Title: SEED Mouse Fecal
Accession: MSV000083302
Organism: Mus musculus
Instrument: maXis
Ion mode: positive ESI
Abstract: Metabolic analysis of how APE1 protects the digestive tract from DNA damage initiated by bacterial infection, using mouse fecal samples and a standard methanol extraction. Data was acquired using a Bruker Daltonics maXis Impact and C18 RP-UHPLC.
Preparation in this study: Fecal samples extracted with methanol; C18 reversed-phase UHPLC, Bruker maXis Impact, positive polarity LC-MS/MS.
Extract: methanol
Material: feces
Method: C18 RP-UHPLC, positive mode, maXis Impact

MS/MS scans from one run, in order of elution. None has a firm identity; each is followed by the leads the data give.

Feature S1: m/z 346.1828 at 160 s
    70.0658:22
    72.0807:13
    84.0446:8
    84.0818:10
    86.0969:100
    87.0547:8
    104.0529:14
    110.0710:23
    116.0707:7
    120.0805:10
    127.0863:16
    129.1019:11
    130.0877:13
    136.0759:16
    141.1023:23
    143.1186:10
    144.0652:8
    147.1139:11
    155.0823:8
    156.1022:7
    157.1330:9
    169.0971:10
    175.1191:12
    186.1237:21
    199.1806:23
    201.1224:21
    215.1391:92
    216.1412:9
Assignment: Fragments with one fitting formula: 156.1022 C8H14NO2+, 144.0652 C6H10NO3+, 141.1023 C7H13N2O+, 136.0759 C8H10NO+, 120.0805 C8H10N+, 116.0707 C5H10NO2+, 110.0710 C5H8N3+, 87.0547 C3H7N2O+, 86.0969 C5H12N+, 84.0446 C4H6NO+, 72.0807 C4H10N+, 70.0658 C4H8N+. No formula scored well. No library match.

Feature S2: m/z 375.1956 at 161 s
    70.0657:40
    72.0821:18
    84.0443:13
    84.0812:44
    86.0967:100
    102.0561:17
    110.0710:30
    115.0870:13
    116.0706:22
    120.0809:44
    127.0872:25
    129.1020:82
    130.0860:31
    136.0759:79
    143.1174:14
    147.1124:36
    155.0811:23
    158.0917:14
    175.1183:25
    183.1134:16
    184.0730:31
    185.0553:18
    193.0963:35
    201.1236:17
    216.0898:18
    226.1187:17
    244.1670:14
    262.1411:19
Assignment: Fragments with one fitting formula: 158.0917 C6H12N3O2+, 147.1124 C6H15N2O2+, 136.0759 C8H10NO+, 127.0872 C6H11N2O+, 120.0809 C8H10N+, 116.0706 C5H10NO2+, 115.0870 C5H11N2O+, 110.0710 C5H8N3+, 86.0967 C5H12N+, 84.0812 C5H10N+, 84.0443 C4H6NO+, 70.0657 C4H8N+. No formula scored well. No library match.

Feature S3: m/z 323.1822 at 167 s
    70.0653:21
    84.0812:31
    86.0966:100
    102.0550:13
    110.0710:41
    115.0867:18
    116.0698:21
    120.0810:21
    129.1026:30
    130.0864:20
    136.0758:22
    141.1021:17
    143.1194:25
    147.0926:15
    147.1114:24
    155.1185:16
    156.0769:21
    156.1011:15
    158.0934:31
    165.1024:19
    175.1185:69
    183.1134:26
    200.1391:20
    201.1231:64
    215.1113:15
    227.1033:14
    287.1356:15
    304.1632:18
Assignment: Precursor loses C6H12O6 to 143.1194. Fragments with one fitting formula: 155.1185 C8H15N2O+, 141.1021 C7H13N2O+, 130.0864 C6H12NO2+, 129.1026 C6H13N2O+, 120.0810 C8H10N+, 116.0698 C5H10NO2+, 115.0867 C5H11N2O+, 110.0710 C5H8N3+, 102.0550 C4H8NO2+, 86.0966 C5H12N+, 84.0812 C5H10N+, 70.0653 C4H8N+. Tentative formulas, best first: C14H23N6O3+ (score 0.18, explains 95%). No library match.

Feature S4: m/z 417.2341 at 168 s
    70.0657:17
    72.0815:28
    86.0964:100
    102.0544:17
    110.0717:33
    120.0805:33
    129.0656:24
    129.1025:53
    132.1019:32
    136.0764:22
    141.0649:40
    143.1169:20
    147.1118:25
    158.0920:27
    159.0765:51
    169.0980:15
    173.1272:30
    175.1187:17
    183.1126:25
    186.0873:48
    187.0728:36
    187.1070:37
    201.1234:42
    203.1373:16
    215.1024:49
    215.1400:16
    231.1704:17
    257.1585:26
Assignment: Fragments with one fitting formula: 159.0765 C6H11N2O3+, 158.0920 C6H12N3O2+, 141.0649 C6H9N2O2+, 136.0764 C8H10NO+, 132.1019 C6H14NO2+, 129.1025 C6H13N2O+, 129.0656 C5H9N2O2+, 120.0805 C8H10N+, 102.0544 C4H8NO2+, 86.0964 C5H12N+, 72.0815 C4H10N+, 70.0657 C4H8N+. Tentative formulas, best first: C18H33N4O7+ (score 0.15, explains 82%). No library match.

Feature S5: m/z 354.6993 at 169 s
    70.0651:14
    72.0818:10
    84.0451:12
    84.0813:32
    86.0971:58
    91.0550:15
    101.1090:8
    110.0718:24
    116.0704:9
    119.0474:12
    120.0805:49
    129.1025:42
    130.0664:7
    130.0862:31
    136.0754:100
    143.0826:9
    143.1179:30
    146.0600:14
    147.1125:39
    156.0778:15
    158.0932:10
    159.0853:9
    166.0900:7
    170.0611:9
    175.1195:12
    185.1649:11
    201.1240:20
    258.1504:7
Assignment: Fragments with one fitting formula: 147.1125 C6H15N2O2+, 143.1179 C7H15N2O+, 130.0862 C6H12NO2+, 129.1025 C6H13N2O+, 120.0805 C8H10N+, 116.0704 C5H10NO2+, 86.0971 C5H12N+, 84.0813 C5H10N+, 84.0451 C4H6NO+, 70.0651 C4H8N+. No formula scored well. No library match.

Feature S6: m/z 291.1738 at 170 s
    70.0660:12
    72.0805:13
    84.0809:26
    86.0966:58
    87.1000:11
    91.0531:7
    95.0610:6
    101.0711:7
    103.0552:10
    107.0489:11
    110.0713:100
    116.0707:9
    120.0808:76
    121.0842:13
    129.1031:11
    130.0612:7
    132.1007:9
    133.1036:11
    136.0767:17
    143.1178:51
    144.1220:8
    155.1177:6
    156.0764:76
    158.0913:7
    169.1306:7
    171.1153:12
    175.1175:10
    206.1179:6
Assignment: Fragments with one fitting formula: 155.1177 C8H15N2O+, 143.1178 C7H15N2O+, 116.0707 C5H10NO2+, 101.0711 C4H9N2O+, 86.0966 C5H12N+, 84.0809 C5H10N+, 72.0805 C4H10N+. No formula scored well. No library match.

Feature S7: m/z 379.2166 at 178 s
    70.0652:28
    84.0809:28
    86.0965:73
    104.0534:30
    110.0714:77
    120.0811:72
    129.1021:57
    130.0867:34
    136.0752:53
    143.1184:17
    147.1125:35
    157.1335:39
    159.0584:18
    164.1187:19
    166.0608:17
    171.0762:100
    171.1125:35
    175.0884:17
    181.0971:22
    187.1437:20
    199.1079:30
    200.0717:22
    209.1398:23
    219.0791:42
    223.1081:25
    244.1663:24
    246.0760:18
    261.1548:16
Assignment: Fragments with one fitting formula: 171.0762 C7H11N2O3+, 157.1335 C8H17N2O+, 147.1125 C6H15N2O2+, 143.1184 C7H15N2O+, 130.0867 C6H12NO2+, 129.1021 C6H13N2O+, 120.0811 C8H10N+, 86.0965 C5H12N+, 84.0809 C5H10N+, 70.0652 C4H8N+. No formula scored well. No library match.

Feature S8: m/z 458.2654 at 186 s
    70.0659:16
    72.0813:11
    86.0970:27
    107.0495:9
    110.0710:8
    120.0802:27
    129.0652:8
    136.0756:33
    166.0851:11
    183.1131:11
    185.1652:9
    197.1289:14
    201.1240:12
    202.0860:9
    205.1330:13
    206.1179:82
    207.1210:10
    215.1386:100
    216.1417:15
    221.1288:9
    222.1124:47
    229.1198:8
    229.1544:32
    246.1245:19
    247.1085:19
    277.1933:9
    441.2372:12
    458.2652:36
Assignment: Ion C25H36N3O5+, likely [M+H]+ of C25H35N3O5; structure open. Confidence 0.88.
Peak formulas, by exact mass: 70.0659 C4H8N+ | 72.0813 C4H10N+ | 86.0970 C5H12N+ | 107.0495 C7H7O+ | 110.0710 C5H8N3+ | 120.0802 C8H10N+ | 129.0652 C5H9N2O2+ | 136.0756 C8H10NO+ | 183.1131 C9H15N2O2+ | 185.1652 C10H21N2O+ | 197.1289 C10H17N2O2+ | 201.1240 C9H17N2O3+ | 202.0860 C12H12NO2+ | 205.1330 C12H17N2O+ | 206.1179 C12H16NO2+ | 215.1386 C10H19N2O3+ | 221.1288 C12H17N2O2+ | 222.1124 C12H16NO3+ | 229.1544 C11H21N2O3+ | 247.1085 C13H15N2O3+ | 441.2372 C25H33N2O5+ (NH3 lost) | 458.2652 precursor
Possible structures for C25H35N3O5 [M+H]+ (probability): NCCCCN(CCCNC(=O)CCc1ccc(O)cc1)C(=O)CCc1ccc(O)c(O)c1 (in silico) (5%) | O=C(CCc1ccc(O)c(O)c1)NCCCCNCCCNC(=O)CCc1ccc(O)cc1 (in silico) (5%) | something else (90%)

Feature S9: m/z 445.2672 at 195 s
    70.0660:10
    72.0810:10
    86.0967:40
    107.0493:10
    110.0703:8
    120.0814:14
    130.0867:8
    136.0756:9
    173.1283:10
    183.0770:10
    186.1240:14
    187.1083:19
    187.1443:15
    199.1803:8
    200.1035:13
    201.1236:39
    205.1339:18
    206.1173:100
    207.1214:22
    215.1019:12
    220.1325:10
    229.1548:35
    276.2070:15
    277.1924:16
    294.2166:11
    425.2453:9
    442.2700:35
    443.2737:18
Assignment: Ion C20H37N4O7+, likely [M+H]+ of C20H36N4O7; structure open. This scan alone may not settle the call. Confidence 0.72.
Peak formulas, by exact mass: 70.0660 C4H8N+ | 72.0810 C4H10N+ | 86.0967 C5H12N+ | 107.0493 C7H7O+ | 110.0703 C5H8N3+ | 120.0814 C8H10N+ | 130.0867 C6H12NO2+ | 136.0756 C8H10NO+ | 173.1283 C8H17N2O2+ | 183.0770 C8H11N2O3+ | 186.1240 C8H16N3O2+ | 187.1083 C8H15N2O3+ | 187.1443 C9H19N2O2+ | 199.1803 C11H23N2O+ | 200.1035 C8H14N3O3+ | 201.1236 C9H17N2O3+ | 205.1339 C12H17N2O+ | 206.1173 C12H16NO2+ | 215.1019 C9H15N2O4+ | 220.1325 C13H18NO2+ | 229.1548 C11H21N2O3+ | 276.2070 C16H26N3O+ | 294.2166 C16H28N3O2+

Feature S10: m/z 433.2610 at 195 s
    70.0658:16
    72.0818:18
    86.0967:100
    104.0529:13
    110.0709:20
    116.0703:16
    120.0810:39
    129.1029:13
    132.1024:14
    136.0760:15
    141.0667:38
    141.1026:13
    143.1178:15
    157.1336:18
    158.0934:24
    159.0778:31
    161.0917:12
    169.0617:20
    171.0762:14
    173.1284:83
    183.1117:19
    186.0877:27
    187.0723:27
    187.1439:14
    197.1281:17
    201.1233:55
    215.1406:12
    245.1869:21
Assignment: Fragments with one fitting formula: 173.1284 C8H17N2O2+, 171.0762 C7H11N2O3+, 161.0917 C6H13N2O3+, 157.1336 C8H17N2O+, 143.1178 C7H15N2O+, 141.1026 C7H13N2O+, 136.0760 C8H10NO+, 132.1024 C6H14NO2+, 129.1029 C6H13N2O+, 120.0810 C8H10N+, 116.0703 C5H10NO2+, 110.0709 C5H8N3+, 86.0967 C5H12N+, 70.0658 C4H8N+. No formula scored well. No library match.

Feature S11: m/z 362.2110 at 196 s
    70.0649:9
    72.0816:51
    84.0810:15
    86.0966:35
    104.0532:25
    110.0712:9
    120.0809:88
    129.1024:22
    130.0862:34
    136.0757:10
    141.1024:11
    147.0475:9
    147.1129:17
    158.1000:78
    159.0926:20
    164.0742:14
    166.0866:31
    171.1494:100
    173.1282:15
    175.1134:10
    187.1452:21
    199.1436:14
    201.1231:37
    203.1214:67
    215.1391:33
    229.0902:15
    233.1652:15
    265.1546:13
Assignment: Ion C16H32N3O4S+, likely [M+H]+ of C16H31N3O4S; structure open. Confidence 0.84.
Peak formulas, by exact mass: 70.0649 C4H8N+ | 72.0816 C4H10N+ | 84.0810 C5H10N+ | 86.0966 C5H12N+ | 104.0532 C4H10NS+ | 110.0712 C5H8N3+ | 120.0809 C8H10N+ | 129.1024 C6H13N2O+ | 130.0862 C6H12NO2+ | 136.0757 C8H10NO+ | 141.1024 C7H13N2O+ | 147.0475 C6H11O2S+ | 147.1129 C6H15N2O2+ | 158.1000 C8H16NS+ | 164.0742 C6H14NO2S+ | 166.0866 C9H12NO2+ | 171.1494 C9H19N2O+ | 173.1282 C8H17N2O2+ | 199.1436 C10H19N2O2+ | 201.1231 C9H17N2O3+ | 203.1214 C9H19N2OS+ | 215.1391 C10H19N2O3+ | 229.0902 C11H17O3S+ | 233.1652 C14H21N2O+ | 265.1546 C14H21N2O3+ (C2H11NOS lost)

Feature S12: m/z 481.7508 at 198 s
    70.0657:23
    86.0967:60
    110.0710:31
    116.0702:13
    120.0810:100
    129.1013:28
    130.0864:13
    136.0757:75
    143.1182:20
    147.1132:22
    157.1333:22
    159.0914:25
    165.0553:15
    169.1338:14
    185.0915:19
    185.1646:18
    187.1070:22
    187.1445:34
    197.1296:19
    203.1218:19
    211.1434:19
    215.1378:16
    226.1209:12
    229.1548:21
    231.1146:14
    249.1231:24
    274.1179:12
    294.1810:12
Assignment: Fragments with one fitting formula: 169.1338 C9H17N2O+, 159.0914 C10H11N2+, 143.1182 C7H15N2O+, 136.0757 C8H10NO+, 130.0864 C6H12NO2+, 120.0810 C8H10N+, 116.0702 C5H10NO2+, 110.0710 C5H8N3+, 86.0967 C5H12N+, 70.0657 C4H8N+. No formula scored well. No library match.

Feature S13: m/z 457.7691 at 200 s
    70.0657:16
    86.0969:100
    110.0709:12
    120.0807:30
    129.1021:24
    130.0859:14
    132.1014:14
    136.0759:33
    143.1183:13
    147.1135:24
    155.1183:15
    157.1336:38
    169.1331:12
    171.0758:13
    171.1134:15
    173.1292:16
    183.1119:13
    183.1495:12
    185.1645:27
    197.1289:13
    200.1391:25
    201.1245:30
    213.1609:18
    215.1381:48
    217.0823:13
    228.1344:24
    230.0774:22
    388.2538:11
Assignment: Fragments with one fitting formula: 171.0758 C7H11N2O3+, 157.1336 C8H17N2O+, 155.1183 C8H15N2O+, 143.1183 C7H15N2O+, 136.0759 C8H10NO+, 129.1021 C6H13N2O+, 120.0807 C8H10N+, 110.0709 C5H8N3+, 86.0969 C5H12N+, 70.0657 C4H8N+. No formula scored well. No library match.

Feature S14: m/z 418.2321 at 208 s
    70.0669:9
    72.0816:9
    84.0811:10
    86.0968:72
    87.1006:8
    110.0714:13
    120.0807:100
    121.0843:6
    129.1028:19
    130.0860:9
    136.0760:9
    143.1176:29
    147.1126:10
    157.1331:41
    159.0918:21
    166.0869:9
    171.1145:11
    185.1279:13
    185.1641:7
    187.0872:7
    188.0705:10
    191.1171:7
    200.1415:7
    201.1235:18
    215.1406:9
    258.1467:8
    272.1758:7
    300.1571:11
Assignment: Fragments with one fitting formula: 166.0869 C9H12NO2+, 159.0918 C10H11N2+, 147.1126 C6H15N2O2+, 136.0760 C8H10NO+, 129.1028 C6H13N2O+, 120.0807 C8H10N+, 86.0968 C5H12N+, 84.0811 C5H10N+. No formula scored well. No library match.

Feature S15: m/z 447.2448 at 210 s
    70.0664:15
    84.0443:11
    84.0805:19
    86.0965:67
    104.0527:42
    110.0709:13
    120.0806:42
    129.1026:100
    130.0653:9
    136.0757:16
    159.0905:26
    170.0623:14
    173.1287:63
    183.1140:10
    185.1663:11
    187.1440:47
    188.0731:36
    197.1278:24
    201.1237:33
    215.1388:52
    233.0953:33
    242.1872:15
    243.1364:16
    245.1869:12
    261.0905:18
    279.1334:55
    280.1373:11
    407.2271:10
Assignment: Fragments with one fitting formula: 136.0757 C8H10NO+, 130.0653 C9H8N+, 129.1026 C6H13N2O+, 120.0806 C8H10N+, 110.0709 C5H8N3+, 86.0965 C5H12N+, 84.0805 C5H10N+, 84.0443 C4H6NO+. No formula scored well. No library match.

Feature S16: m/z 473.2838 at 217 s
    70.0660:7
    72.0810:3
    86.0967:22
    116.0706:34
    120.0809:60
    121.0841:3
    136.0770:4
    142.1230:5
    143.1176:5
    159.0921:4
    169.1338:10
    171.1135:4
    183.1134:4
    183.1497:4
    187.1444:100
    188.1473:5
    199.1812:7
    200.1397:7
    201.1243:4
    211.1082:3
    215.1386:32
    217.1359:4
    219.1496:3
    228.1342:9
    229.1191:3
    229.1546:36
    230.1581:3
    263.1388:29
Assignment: Fragments with one fitting formula: 169.1338 C9H17N2O+, 120.0809 C8H10N+, 116.0706 C5H10NO2+, 86.0967 C5H12N+. No formula scored well. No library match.

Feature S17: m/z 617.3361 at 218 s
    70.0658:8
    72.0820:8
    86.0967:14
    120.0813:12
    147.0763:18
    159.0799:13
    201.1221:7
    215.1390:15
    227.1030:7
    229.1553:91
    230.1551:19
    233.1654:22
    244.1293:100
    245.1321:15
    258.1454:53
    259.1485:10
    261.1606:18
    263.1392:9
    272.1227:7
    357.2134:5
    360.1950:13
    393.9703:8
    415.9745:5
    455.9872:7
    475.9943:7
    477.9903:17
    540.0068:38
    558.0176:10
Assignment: Fragments with one fitting formula: 147.0763 C5H11N2O3+, 120.0813 C8H10N+, 86.0967 C5H12N+, 70.0658 C4H8N+. No formula scored well. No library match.

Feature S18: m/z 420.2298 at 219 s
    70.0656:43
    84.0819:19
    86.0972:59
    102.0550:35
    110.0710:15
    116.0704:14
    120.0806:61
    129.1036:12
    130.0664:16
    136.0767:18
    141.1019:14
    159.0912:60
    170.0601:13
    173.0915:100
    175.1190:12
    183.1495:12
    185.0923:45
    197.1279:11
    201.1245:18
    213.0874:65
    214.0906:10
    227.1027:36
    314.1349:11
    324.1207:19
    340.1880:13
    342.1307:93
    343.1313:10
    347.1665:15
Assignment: Fragments with one fitting formula: 173.0915 C7H13N2O3+, 159.0912 C10H11N2+, 120.0806 C8H10N+, 116.0704 C5H10NO2+, 110.0710 C5H8N3+, 102.0550 C4H8NO2+, 70.0656 C4H8N+. No formula scored well. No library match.

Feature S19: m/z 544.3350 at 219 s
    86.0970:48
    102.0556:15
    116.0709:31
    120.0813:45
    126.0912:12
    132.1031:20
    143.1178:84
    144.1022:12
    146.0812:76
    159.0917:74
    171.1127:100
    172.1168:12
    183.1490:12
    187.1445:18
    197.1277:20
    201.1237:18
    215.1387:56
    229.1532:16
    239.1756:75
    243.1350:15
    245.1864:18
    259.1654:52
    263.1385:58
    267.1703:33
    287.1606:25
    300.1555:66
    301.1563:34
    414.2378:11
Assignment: Fragments with one fitting formula: 171.1127 C8H15N2O2+, 159.0917 C10H11N2+, 146.0812 C6H12NO3+, 144.1022 C7H14NO2+, 143.1178 C7H15N2O+, 126.0912 C7H12NO+, 120.0813 C8H10N+, 116.0709 C5H10NO2+, 102.0556 C4H8NO2+, 86.0970 C5H12N+. No formula scored well. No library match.
